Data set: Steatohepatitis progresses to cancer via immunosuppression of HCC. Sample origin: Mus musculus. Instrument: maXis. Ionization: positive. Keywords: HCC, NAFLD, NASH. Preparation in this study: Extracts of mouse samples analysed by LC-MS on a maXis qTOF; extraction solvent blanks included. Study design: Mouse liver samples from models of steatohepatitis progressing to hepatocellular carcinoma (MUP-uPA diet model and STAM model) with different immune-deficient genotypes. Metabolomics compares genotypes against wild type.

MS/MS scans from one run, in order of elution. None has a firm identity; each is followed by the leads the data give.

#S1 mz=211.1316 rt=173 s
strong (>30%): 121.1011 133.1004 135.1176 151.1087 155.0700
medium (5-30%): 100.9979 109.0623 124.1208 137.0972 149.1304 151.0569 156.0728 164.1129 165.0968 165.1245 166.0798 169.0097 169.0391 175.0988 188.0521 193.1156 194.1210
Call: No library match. Formula: undetermined. Neutral losses: C4H8 to 155.0700. Low-mass fragments fit 133.1004 C10H13+, 121.1011 C9H13+.

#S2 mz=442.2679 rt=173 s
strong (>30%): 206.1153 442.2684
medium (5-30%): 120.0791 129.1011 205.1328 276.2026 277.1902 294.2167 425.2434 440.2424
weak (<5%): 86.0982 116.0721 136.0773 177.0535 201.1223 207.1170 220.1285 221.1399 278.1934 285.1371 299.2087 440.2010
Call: Ion C25H36N3O4+, likely [M+H]+ of C25H35N3O4; structure open.
Possible structures for C25H35N3O4 [M+H]+ (probability): NCCCCN(CCCNC(=O)CCc1ccc(O)cc1)C(=O)CCc1ccc(O)cc1 (in silico) (0.13); O=C(CCc1ccc(O)cc1)NCCCCNCCCNC(=O)CCc1ccc(O)cc1 (in silico) (0.05); none of these (0.82)
Annotated peaks: 442.2684 precursor; 425.2434 C25H33N2O4+ (NH3 lost); 299.2087 C19H27N2O+; 294.2167 C16H28N3O2+; 277.1902 C16H25N2O2+; 220.1285 C8H18N3O4+; 206.1153 C12H16NO2+; 205.1328 C12H17N2O+; 201.1223 C9H17N2O3+; 177.0535 C10H9O3+; 129.1011 C6H13N2O+; 120.0791 C8H10N+

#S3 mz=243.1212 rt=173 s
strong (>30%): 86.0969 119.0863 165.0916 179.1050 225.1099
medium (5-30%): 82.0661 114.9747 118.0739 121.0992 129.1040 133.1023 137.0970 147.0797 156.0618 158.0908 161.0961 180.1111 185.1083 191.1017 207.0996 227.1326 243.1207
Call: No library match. Formula: undetermined. Neutral losses: H2O to 225.1099, 2 H2O to 207.0996, CH2O2 + H2O to 179.1050. Low-mass fragments fit 86.0969 C5H12N+. Commonly read as 86.0969 (leucine or isoleucine immonium), though other structures fit.

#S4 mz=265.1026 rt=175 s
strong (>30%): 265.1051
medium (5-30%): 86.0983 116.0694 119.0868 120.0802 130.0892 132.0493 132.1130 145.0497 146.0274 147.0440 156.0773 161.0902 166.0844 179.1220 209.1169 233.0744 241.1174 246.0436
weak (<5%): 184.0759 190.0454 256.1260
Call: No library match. Formula: undetermined. Low-mass fragments fit 161.0902 C6H13N2O3+, 116.0694 C5H10NO2+.

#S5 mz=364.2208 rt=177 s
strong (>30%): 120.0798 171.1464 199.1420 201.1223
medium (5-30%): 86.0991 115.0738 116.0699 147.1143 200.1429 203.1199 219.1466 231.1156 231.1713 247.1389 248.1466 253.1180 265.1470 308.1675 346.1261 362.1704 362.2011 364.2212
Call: Tentatively Phe-Val-Val, CC(C)C(NC(=O)C(NC(=O)C(N)Cc1ccccc1)C(C)C)C(=O)O or a related isomer (C19H29N3O4, [M+H]+). This scan alone may not settle the call.
Possible structures for C19H29N3O4 [M+H]+ (probability): Phe-Val-Val, CC(C)C(NC(=O)C(NC(=O)C(N)Cc1ccccc1)C(C)C)C(=O)O (0.22); none of these (0.78)
Annotated peaks: 364.2212 precursor; 253.1180 C12H17N2O4+; 231.1156 C18H15+; 219.1466 C13H19N2O+; 201.1223 C9H17N2O3+; 199.1420 C10H19N2O2+; 120.0798 C8H10N+; 116.0699 C5H10NO2+; 115.0738 C6H11O2+

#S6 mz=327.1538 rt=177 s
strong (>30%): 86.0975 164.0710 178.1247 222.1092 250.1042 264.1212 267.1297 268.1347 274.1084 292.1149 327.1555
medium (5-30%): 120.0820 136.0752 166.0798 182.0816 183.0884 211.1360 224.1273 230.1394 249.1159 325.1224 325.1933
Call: Composition C15H23N2O6+; not identified further. This scan alone may not settle the call.

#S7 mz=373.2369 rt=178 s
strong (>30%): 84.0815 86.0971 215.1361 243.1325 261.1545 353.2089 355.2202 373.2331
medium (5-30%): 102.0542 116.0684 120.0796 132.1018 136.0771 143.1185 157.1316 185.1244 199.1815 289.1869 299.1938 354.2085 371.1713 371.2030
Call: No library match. Formula: undetermined. Low-mass fragments fit 143.1185 C7H15N2O+, 102.0542 C4H8NO2+, 86.0971 C5H12N+, 84.0815 C5H10N+. Commonly read as 86.0971 (leucine or isoleucine immonium), 84.0815 (lysine or pipecolate immonium), though other structures fit.

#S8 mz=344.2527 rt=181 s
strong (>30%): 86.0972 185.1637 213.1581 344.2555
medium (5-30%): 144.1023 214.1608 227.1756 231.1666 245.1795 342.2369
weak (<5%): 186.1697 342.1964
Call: Tentatively Ile-Val-Leu, CCC(C)C(N)C(=O)NC(C(=O)NC(CC(C)C)C(=O)O)C(C)C or a related isomer (C17H33N3O4, [M+H]+).
Annotated peaks: 344.2555 precursor; 227.1756 C12H23N2O2+; 213.1581 C11H21N2O2+; 185.1637 C10H21N2O+; 144.1023 C7H14NO2+; 86.0972 C5H12N+

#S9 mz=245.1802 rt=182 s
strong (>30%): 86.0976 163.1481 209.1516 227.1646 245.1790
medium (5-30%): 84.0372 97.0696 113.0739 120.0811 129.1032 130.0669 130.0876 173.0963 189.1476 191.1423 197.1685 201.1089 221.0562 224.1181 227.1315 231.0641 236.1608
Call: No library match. Formula: undetermined.

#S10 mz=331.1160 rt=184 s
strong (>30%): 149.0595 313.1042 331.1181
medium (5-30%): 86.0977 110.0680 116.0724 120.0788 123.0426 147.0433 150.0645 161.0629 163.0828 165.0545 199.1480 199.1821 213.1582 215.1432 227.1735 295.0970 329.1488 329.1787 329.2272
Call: Ion C18H19O6+, likely [M+H]+ of C18H18O6; structure open.
Annotated peaks: 331.1181 precursor; 313.1042 C18H17O5+ (H2O lost); 295.0970 C18H15O4+ (2 H2O lost); 215.1432 C15H19O+; 199.1480 C15H19+; 165.0545 C9H9O3+; 149.0595 C9H9O2+; 147.0433 C9H7O2+; 123.0426 C7H7O2+

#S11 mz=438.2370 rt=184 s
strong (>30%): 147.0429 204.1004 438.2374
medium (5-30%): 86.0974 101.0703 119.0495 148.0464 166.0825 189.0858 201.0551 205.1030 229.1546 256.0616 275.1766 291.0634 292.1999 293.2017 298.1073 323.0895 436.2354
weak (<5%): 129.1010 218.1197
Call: Tentatively Dicoumaroyl Spermidine, O=C(C=Cc1ccc(O)cc1)NCCCCNCCCNC(=O)C=Cc1ccc(O)cc1 (C25H31N3O4, [M+H]+).
Possible structures for C25H31N3O4 [M+H]+ (probability): Dicoumaroyl Spermidine, O=C(C=Cc1ccc(O)cc1)NCCCCNCCCNC(=O)C=Cc1ccc(O)cc1 (0.50); O=C1CC(c2ccc(O)cc2)NCCCN(C(=O)C=Cc2ccc(O)cc2)CCCCN1 (0.18); none of these (0.32)
Annotated peaks: 298.1073 C17H16NO4+; 292.1999 C16H26N3O2+; 275.1766 C21H23+; 229.1546 C11H21N2O3+; 204.1004 C12H14NO2+; 201.0551 C12H9O3+; 189.0858 C7H13N2O4+; 166.0825 C4H12N3O4+; 147.0429 C9H7O2+; 129.1010 C6H13N2O+; 119.0495 C8H7O+; 101.0703 C4H9N2O+

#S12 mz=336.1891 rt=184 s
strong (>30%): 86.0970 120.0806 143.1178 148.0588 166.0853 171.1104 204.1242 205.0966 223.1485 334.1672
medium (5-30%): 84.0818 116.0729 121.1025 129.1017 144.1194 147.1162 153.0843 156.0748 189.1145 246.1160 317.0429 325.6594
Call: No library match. Formula: undetermined. Low-mass fragments fit 147.1162 C11H15+, 120.0806 C8H10N+, 86.0970 C5H12N+. Commonly read as 120.0806 (phenylalanine immonium), 86.0970 (leucine or isoleucine immonium), though other structures fit.

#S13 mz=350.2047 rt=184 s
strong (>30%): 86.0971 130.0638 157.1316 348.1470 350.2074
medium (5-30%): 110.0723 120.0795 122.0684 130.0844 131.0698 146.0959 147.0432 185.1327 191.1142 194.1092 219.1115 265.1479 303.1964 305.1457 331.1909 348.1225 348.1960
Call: Tentatively Ala-Leu-Phe, CC(C)CC(NC(=O)C(C)N)C(=O)NC(Cc1ccccc1)C(=O)O or a related isomer (C18H27N3O4, [M+H]+). This scan alone may not settle the call.
Possible structures for C18H27N3O4 [M+H]+ (probability): Ala-Leu-Phe, CC(C)CC(NC(=O)C(C)N)C(=O)NC(Cc1ccccc1)C(=O)O (0.33); Ala-Ile-Phe, CCC(C)C(NC(=O)C(C)N)C(=O)NC(Cc1ccccc1)C(=O)O (0.03); Ala-Phe-Leu, CC(C)CC(NC(=O)C(Cc1ccccc1)NC(=O)C(C)N)C(=O)O (0.03); none of these (0.61)
Annotated peaks: 350.2074 precursor; 305.1457 C16H21N2O4+ (C2H7N lost); 219.1115 C12H15N2O2+; 185.1327 C14H17+; 157.1316 C8H17N2O+; 147.0432 C9H7O2+; 146.0959 C10H12N+; 130.0844 C6H12NO2+; 130.0638 C9H8N+; 120.0795 C8H10N+; 86.0971 C5H12N+

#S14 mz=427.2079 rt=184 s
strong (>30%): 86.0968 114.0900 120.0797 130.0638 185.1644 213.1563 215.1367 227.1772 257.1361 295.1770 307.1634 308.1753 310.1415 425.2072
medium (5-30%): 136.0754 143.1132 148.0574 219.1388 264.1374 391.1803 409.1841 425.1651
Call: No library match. Formula: undetermined. Low-mass fragments fit 86.0968 C5H12N+. Commonly read as 86.0968 (leucine or isoleucine immonium), though other structures fit.

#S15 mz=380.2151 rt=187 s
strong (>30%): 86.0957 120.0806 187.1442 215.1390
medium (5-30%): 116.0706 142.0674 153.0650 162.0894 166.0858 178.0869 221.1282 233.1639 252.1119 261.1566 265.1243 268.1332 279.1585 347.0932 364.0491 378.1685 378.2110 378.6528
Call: Ion C19H30N3O5+, likely [M+H]+ of C19H29N3O5; structure open. This scan alone may not settle the call.
Annotated peaks: 279.1585 C16H23O4+; 268.1332 C17H18NO2+; 261.1566 C15H21N2O2+; 233.1639 C14H21N2O+; 221.1282 C12H17N2O2+; 215.1390 C10H19N2O3+; 187.1442 C9H19N2O2+; 166.0858 C9H12NO2+; 162.0894 C10H12NO+; 153.0650 C7H9N2O2+; 120.0806 C8H10N+; 116.0706 C5H10NO2+; 86.0957 C5H12N+

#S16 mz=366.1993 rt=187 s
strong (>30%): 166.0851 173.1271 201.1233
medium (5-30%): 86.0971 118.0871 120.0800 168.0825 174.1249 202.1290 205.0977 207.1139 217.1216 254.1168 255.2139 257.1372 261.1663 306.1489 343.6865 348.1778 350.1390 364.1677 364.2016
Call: Best ion formula, uncertain: C18H28N3O5+.
Possible structures for C18H27N3O5 [M+H]+ (probability): Ser-Leu-Phe, CC(C)CC(NC(=O)C(N)CO)C(=O)NC(Cc1ccccc1)C(=O)O (0.18); Ser-Ile-Phe, CCC(C)C(NC(=O)C(N)CO)C(=O)NC(Cc1ccccc1)C(=O)O (0.14); Leu-Ser-Phe, CC(C)CC(N)C(=O)NC(CO)C(=O)NC(Cc1ccccc1)C(=O)O (0.08); none of these (0.60)
Annotated peaks: 257.1372 C13H21O5+; 254.1168 C16H16NO2+; 217.1216 C14H17O2+; 207.1139 C16H15+; 205.0977 C11H13N2O2+; 201.1233 C9H17N2O3+; 173.1271 C8H17N2O2+; 166.0851 C9H12NO2+; 120.0800 C8H10N+; 86.0971 C5H12N+

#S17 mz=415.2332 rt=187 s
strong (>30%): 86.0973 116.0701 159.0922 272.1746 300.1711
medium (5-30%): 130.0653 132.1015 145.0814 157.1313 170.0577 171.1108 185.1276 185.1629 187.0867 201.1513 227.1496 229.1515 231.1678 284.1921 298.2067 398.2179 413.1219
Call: Best ion formula, uncertain: C22H31N4O4+.
Possible structures for C22H30N4O4 [M+H]+ (probability): CC(C)CC(N)C(=O)NC(Cc1c[nH]c2ccccc12)C(=O)N1CCCC1C(=O)O (0.18); CC(C)CC(NC(=O)C(N)Cc1c[nH]c2ccccc12)C(=O)N1CCCC1C(=O)O (0.13); CCC(C)C(N)C(=O)NC(Cc1c[nH]c2ccccc12)C(=O)N1CCCC1C(=O)O (0.13); CCC(C)C(NC(=O)C(N)Cc1c[nH]c2ccccc12)C(=O)N1CCCC1C(=O)O (0.12); none of these (0.44)
Annotated peaks: 272.1746 C16H22N3O+; 231.1678 C11H23N2O3+; 229.1515 C11H21N2O3+; 227.1496 C10H19N4O2+; 187.0867 C11H11N2O+; 185.1629 C10H21N2O+; 185.1276 C9H17N2O2+; 171.1108 C8H15N2O2+; 157.1313 C8H17N2O+; 132.1015 C6H14NO2+; 130.0653 C9H8N+; 116.0701 C5H10NO2+; 86.0973 C5H12N+

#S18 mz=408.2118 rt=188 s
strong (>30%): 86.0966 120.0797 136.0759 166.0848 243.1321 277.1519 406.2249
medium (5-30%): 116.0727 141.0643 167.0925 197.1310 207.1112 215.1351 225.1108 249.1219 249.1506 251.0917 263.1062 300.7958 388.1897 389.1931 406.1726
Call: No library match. Formula: undetermined. Low-mass fragments fit 136.0759 C8H10NO+, 86.0966 C5H12N+. Commonly read as 136.0759 (tyrosine immonium), 86.0966 (leucine or isoleucine immonium), though other structures fit.

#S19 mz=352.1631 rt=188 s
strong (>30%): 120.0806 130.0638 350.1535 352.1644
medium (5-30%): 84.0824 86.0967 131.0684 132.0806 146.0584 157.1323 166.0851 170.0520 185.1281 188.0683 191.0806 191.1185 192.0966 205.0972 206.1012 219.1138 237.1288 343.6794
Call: Ion C20H22N3O3+, likely [M+H]+ of C20H21N3O3; structure open.
Possible structures for C20H21N3O3 [M+H]+ (probability): H-phe-trp-oh, NC(Cc1ccccc1)C(=O)NC(Cc1c[nH]c2ccccc12)C(=O)O (0.14); none of these (0.86)
Annotated peaks: 352.1644 precursor; 219.1138 C17H15+; 205.0972 C11H13N2O2+; 191.1185 C11H15N2O+; 191.0806 C10H11N2O2+; 188.0683 C11H10NO2+; 166.0851 C9H12NO2+; 146.0584 C9H8NO+; 132.0806 C9H10N+; 130.0638 C9H8N+; 120.0806 C8H10N+; 86.0967 C5H12N+

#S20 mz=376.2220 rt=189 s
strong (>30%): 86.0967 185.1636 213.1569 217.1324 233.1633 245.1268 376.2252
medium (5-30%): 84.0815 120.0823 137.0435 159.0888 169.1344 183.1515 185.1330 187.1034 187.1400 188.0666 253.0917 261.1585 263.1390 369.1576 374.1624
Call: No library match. Candidate ion formulas, none certain: C20H30N3O4+ 0.17. Low-mass fragments fit 86.0967 C5H12N+, 84.0815 C5H10N+. Commonly read as 86.0967 (leucine or isoleucine immonium), 84.0815 (lysine or pipecolate immonium), though other structures fit.

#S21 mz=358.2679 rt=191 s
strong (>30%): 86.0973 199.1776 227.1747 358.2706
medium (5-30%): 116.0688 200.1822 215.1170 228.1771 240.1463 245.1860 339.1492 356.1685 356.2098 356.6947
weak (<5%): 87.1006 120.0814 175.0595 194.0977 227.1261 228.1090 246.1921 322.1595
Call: Ion C18H36N3O4+, likely [M+H]+ of C18H35N3O4; structure open.
Possible structures for C18H35N3O4 [M+H]+ (probability): Leu-leu-leu, CC(C)CC(N)C(=O)NC(CC(C)C)C(=O)NC(CC(C)C)C(=O)O (0.14); Ile-Ile-Ile, CCC(C)C(N)C(=O)NC(C(=O)NC(C(=O)O)C(C)CC)C(C)CC (0.04); Ile-Leu-Leu, CCC(C)C(N)C(=O)NC(CC(C)C)C(=O)NC(CC(C)C)C(=O)O (0.03); Leu-Ile-Leu, CCC(C)C(NC(=O)C(N)CC(C)C)C(=O)NC(CC(C)C)C(=O)O (0.03); none of these (0.76)
Annotated peaks: 358.2706 precursor; 245.1860 C12H25N2O3+; 227.1747 C12H23N2O2+; 227.1261 C12H19O4+; 120.0814 C8H10N+; 116.0688 C5H10NO2+; 86.0973 C5H12N+

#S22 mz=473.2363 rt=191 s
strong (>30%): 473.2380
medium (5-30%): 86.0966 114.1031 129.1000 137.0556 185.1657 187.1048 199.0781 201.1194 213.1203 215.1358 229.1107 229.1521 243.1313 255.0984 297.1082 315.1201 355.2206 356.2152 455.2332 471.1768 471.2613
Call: Best ion formula, uncertain: C24H33N4O6+. The call may need more than this one scan.
Annotated peaks: 473.2380 precursor; 315.1201 C18H19O5+; 243.1313 C11H19N2O4+; 229.1521 C11H21N2O3+; 213.1203 C10H17N2O3+; 137.0556 C3H9N2O4+; 86.0966 C5H12N+
